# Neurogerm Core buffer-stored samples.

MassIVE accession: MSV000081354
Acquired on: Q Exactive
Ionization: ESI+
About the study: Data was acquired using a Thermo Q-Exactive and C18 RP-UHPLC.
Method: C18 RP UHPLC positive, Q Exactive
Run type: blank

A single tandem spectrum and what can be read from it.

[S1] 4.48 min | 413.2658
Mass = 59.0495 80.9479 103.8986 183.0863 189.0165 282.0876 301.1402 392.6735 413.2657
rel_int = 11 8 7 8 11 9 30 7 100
ion = [C3H7O+] - - - [C8H6NaO4+] - [C16H22NaO4+] - [C24H38NaO4+ precursor]
Result: [M+Na]+ of C24H38O4; a weak lead is Dioctyl Phthalate, CCCCCCCCOC(=O)c1ccccc1C(=O)OCCCCCCCC or something close to it. Likely class: Benzene and substituted derivatives.
Candidates for C24H38O4 [M+Na]+, with the chance of each: 0.61 Dioctyl Phthalate, CCCCCCCCOC(=O)c1ccccc1C(=O)OCCCCCCCC; 0.08 Diisooctyl phthalate, CC(C)CCCCCOC(=O)c1ccccc1C(=O)OCCCCCC(C)C; 0.03 CCCCCCC(C)OC(=O)c1ccccc1C(=O)OC(C)CCCCCC; 0.28 not listed
